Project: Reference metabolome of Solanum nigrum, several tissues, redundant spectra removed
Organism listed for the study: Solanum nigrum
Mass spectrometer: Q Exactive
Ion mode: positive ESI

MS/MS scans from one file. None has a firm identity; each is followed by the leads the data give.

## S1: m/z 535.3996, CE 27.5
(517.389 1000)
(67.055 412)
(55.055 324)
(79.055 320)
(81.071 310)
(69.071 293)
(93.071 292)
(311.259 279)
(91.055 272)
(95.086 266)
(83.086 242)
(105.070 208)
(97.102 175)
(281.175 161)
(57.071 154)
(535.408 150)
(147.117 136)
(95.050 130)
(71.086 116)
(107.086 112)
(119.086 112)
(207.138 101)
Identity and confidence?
Best ion formula, uncertain: C32H55O6+.
Fragment ions: 55.055 C4H7+; 57.071 C4H9+; 67.055 C5H7+; 69.071 C5H9+; 71.086 C5H11+; 79.055 C6H7+; 81.071 C6H9+; 83.086 C6H11+; 91.055 C7H7+; 93.071 C7H9+; 95.050 C6H7O+; 95.086 C7H11+; 97.102 C7H13+; 105.070 C8H9+; 107.086 C8H11+; 119.086 C9H11+; 147.117 C11H15+; 207.138 C13H19O2+; 281.175 C16H25O4+; 311.259 C19H35O3+; 517.389 C32H53O5+ (H2O lost)

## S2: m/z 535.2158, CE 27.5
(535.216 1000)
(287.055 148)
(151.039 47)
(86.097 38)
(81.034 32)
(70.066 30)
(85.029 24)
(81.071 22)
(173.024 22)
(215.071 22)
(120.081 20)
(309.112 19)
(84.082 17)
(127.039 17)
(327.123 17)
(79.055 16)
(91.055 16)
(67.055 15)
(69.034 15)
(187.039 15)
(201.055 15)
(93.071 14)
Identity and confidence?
By mass alone: 127.039 C6H7O3+, 120.081 C8H10N+, 93.071 C7H9+, 91.055 C7H7+, 86.097 C5H12N+, 85.029 C4H5O2+, 84.082 C5H10N+, 81.071 C6H9+, 81.034 C5H5O+, 79.055 C6H7+. Formula: undetermined. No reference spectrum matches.

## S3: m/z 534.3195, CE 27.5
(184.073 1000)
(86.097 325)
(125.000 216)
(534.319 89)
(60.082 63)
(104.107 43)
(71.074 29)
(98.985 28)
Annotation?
Likely the lipid PC 18:2 (C26H48NO8P, [M+H]+).
Fragment ions: 60.082 C3H10N+; 86.097 C5H12N+; 104.107 C5H14NO+; 125.000 C2H6O4P+; 184.073 C5H15NO4P+; 534.319 precursor

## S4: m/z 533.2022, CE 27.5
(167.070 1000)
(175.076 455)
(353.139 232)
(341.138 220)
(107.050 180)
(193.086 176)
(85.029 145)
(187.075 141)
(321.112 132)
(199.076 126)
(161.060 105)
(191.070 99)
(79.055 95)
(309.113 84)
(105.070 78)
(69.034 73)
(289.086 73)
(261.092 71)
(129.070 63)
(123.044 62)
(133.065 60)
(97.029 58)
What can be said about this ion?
Tentatively COc1cc(C2Oc3c(OC)cc(C=CCO)cc3C2COC2OC(CO)C(O)C(O)C2O)cc(OC)c1O or a related isomer (C27H34O12, [M+H-H2O]+). Likely class: 2-arylbenzofuran flavonoids.
Fragment ions: 69.034 C4H5O+; 79.055 C6H7+; 85.029 C4H5O2+; 97.029 C5H5O2+; 105.070 C8H9+; 107.050 C7H7O+; 123.044 C7H7O2+; 129.070 C10H9+; 133.065 C9H9O+; 161.060 C10H9O2+; 167.070 C9H11O3+; 175.076 C11H11O2+; 187.075 C12H11O2+; 191.070 C11H11O3+; 193.086 C11H13O3+; 199.076 C13H11O2+; 261.092 C18H13O2+; 289.086 C19H13O3+; 309.113 C19H17O4+; 321.112 C20H17O4+; 341.138 C20H21O5+; 353.139 C21H21O5+

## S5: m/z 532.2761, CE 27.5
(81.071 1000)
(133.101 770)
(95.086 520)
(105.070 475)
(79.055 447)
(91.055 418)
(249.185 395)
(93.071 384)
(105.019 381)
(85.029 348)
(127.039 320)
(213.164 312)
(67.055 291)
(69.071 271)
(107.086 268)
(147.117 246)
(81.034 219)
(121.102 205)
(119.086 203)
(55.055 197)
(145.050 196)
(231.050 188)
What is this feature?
Likely formula C25H38O11 ([M+NH4]+, ion C25H42NO11+).
Fragment ions: 55.055 C4H7+; 67.055 C5H7+; 69.071 C5H9+; 79.055 C6H7+; 81.034 C5H5O+; 81.071 C6H9+; 85.029 C4H5O2+; 91.055 C7H7+; 93.071 C7H9+; 95.086 C7H11+; 105.019 C3H5O4+; 105.070 C8H9+; 107.086 C8H11+; 119.086 C9H11+; 121.102 C9H13+; 127.039 C6H7O3+; 133.101 C10H13+; 145.050 C6H9O4+; 147.117 C11H15+; 213.164 C16H21+; 231.050 C9H11O7+; 249.185 C16H25O2+

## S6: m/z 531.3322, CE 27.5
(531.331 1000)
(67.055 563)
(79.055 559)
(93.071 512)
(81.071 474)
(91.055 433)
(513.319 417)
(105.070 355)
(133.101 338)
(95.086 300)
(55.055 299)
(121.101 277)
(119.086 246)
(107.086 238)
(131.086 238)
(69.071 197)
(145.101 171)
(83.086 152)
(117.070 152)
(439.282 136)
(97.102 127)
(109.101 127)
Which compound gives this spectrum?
Best ion formula, uncertain: C31H47O7+.
Fragment ions: 55.055 C4H7+; 67.055 C5H7+; 69.071 C5H9+; 79.055 C6H7+; 81.071 C6H9+; 83.086 C6H11+; 91.055 C7H7+; 93.071 C7H9+; 95.086 C7H11+; 97.102 C7H13+; 105.070 C8H9+; 107.086 C8H11+; 109.101 C8H13+; 117.070 C9H9+; 119.086 C9H11+; 121.101 C9H13+; 131.086 C10H11+; 133.101 C10H13+; 145.101 C11H13+; 531.331 precursor

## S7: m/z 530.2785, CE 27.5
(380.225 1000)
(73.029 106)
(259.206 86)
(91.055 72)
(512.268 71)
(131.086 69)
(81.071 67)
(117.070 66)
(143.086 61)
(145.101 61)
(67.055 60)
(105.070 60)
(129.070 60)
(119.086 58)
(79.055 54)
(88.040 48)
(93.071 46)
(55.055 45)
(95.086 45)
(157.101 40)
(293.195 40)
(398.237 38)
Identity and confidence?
Best ion formula, uncertain: C26H44NO8S+.
Fragment ions: 55.055 C4H7+; 67.055 C5H7+; 73.029 C3H5O2+; 79.055 C6H7+; 81.071 C6H9+; 88.040 C3H6NO2+; 91.055 C7H7+; 93.071 C7H9+; 95.086 C7H11+; 105.070 C8H9+; 117.070 C9H9+; 119.086 C9H11+; 129.070 C10H9+; 131.086 C10H11+; 143.086 C11H11+; 145.101 C11H13+; 157.101 C12H13+; 259.206 C18H27O+; 293.195 C18H29OS+; 380.225 C21H34NO3S+; 512.268 C26H42NO7S+ (H2O lost)

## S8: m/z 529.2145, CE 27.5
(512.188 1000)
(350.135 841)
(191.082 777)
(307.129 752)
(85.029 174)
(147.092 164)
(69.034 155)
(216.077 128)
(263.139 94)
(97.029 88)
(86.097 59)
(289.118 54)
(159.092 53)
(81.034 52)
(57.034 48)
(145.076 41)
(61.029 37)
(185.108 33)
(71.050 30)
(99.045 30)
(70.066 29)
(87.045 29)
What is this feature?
Likely formula C22H29N3O11 ([M+NH4]+, ion C22H33N4O11+).
Fragment ions: 57.034 C3H5O+; 69.034 C4H5O+; 81.034 C5H5O+; 85.029 C4H5O2+; 86.097 C5H12N+; 97.029 C5H5O2+; 145.076 C9H9N2+; 147.092 C9H11N2+; 159.092 C10H11N2+; 191.082 C10H11N2O2+; 216.077 C11H10N3O2+; 263.139 C14H19N2O3+; 307.129 C15H19N2O5+; 350.135 C16H20N3O6+; 512.188 C22H30N3O11+ (NH3 lost)

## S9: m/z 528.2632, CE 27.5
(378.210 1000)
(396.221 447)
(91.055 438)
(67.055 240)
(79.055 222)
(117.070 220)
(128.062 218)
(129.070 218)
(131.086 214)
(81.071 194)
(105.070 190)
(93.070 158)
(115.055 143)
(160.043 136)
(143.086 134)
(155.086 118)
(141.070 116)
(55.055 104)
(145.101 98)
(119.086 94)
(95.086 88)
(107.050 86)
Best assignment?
Best ion formula, uncertain: C26H42NO8S+.
Fragment ions: 55.055 C4H7+; 67.055 C5H7+; 79.055 C6H7+; 81.071 C6H9+; 91.055 C7H7+; 93.070 C7H9+; 95.086 C7H11+; 105.070 C8H9+; 107.050 C7H7O+; 115.055 C9H7+; 117.070 C9H9+; 119.086 C9H11+; 128.062 C10H8+•; 129.070 C10H9+; 131.086 C10H11+; 141.070 C11H9+; 143.086 C11H11+; 145.101 C11H13+; 155.086 C12H11+; 160.043 C6H10NO2S+; 378.210 C21H32NO3S+; 396.221 C21H34NO4S+

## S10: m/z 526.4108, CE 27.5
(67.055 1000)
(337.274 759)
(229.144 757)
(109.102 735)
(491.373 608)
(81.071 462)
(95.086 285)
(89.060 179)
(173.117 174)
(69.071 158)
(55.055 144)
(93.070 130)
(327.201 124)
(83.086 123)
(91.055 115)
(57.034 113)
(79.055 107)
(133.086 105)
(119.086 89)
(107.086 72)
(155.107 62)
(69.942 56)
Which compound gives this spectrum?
Best ion formula, uncertain: C30H56NO6+.
Fragment ions: 55.055 C4H7+; 57.034 C3H5O+; 67.055 C5H7+; 69.071 C5H9+; 79.055 C6H7+; 81.071 C6H9+; 83.086 C6H11+; 91.055 C7H7+; 93.070 C7H9+; 95.086 C7H11+; 107.086 C8H11+; 109.102 C8H13+; 119.086 C9H11+; 155.107 C9H15O2+; 173.117 C9H17O3+; 229.144 C12H21O4+; 337.274 C21H37O3+; 491.373 C30H51O5+ (H2O + NH3 lost)

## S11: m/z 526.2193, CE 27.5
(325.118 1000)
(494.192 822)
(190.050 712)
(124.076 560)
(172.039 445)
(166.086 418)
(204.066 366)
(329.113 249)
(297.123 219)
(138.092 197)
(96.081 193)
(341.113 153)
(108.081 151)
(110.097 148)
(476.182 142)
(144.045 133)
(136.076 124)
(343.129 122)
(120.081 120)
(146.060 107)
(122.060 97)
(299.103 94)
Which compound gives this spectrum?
Likely formula C27H31N3O8 ([M+H]+, ion C27H32N3O8+).
Fragment ions: 96.081 C6H10N+; 108.081 C7H10N+; 110.097 C7H12N+; 120.081 C8H10N+; 122.060 C7H8NO+; 124.076 C7H10NO+; 136.076 C8H10NO+; 138.092 C8H12NO+; 144.045 C9H6NO+; 146.060 C9H8NO+; 166.086 C9H12NO2+; 172.039 C10H6NO2+; 190.050 C10H8NO3+; 204.066 C11H10NO3+; 299.103 C16H15N2O4+; 325.118 C18H17N2O4+; 329.113 C17H17N2O5+; 341.113 C18H17N2O5+; 343.129 C18H19N2O5+; 476.182 C26H26N3O6+ (CH6O2 lost); 494.192 C26H28N3O7+ (CH4O lost)

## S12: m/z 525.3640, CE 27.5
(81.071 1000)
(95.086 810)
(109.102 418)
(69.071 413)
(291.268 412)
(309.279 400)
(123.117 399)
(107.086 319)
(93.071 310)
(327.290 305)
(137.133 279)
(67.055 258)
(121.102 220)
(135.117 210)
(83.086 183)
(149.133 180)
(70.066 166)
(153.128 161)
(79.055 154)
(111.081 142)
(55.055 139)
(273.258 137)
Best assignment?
By mass alone: 153.128 C10H17O+, 149.133 C11H17+, 137.133 C10H17+, 135.117 C10H15+, 123.117 C9H15+, 121.102 C9H13+, 111.081 C7H11O+, 109.102 C8H13+, 107.086 C8H11+, 95.086 C7H11+, 93.071 C7H9+, 83.086 C6H11+, 81.071 C6H9+, 79.055 C6H7+. Formula: undetermined. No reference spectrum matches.

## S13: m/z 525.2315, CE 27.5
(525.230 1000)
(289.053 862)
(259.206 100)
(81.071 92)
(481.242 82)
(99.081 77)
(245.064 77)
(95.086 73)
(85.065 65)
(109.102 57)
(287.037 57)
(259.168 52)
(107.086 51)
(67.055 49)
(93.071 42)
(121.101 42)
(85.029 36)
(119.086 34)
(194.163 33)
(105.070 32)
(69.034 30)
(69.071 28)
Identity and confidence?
By mass alone: 109.102 C8H13+, 107.086 C8H11+, 99.081 C6H11O+, 95.086 C7H11+, 85.065 C5H9O+, 81.071 C6H9+. Tentative formulas, best first: C24H38NaO11+, score 0.12. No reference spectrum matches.

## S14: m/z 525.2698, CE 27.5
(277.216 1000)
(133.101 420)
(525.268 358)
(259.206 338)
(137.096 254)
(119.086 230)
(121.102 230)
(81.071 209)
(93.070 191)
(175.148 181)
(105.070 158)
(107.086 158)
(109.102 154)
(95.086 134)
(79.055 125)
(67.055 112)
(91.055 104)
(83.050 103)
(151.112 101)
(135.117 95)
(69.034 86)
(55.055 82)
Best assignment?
Likely formula C27H40O10 ([M+H]+, ion C27H41O10+).
Fragment ions: 55.055 C4H7+; 67.055 C5H7+; 69.034 C4H5O+; 79.055 C6H7+; 81.071 C6H9+; 83.050 C5H7O+; 91.055 C7H7+; 93.070 C7H9+; 95.086 C7H11+; 105.070 C8H9+; 107.086 C8H11+; 109.102 C8H13+; 119.086 C9H11+; 121.102 C9H13+; 133.101 C10H13+; 135.117 C10H15+; 137.096 C9H13O+; 151.112 C10H15O+; 175.148 C13H19+; 259.206 C18H27O+; 277.216 C18H29O2+; 525.268 precursor

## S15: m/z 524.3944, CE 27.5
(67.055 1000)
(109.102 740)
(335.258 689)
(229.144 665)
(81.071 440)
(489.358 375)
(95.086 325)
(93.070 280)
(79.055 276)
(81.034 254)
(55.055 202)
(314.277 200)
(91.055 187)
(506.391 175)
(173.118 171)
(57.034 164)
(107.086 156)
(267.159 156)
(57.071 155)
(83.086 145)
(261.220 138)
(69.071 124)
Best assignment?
Best ion formula, uncertain: C30H54NO6+.
Fragment ions: 55.055 C4H7+; 57.034 C3H5O+; 57.071 C4H9+; 67.055 C5H7+; 69.071 C5H9+; 79.055 C6H7+; 81.034 C5H5O+; 81.071 C6H9+; 83.086 C6H11+; 91.055 C7H7+; 93.070 C7H9+; 95.086 C7H11+; 107.086 C8H11+; 109.102 C8H13+; 173.118 C9H17O3+; 229.144 C12H21O4+; 267.159 C15H23O4+; 335.258 C21H35O3+; 489.358 C30H49O5+ (H2O + NH3 lost)
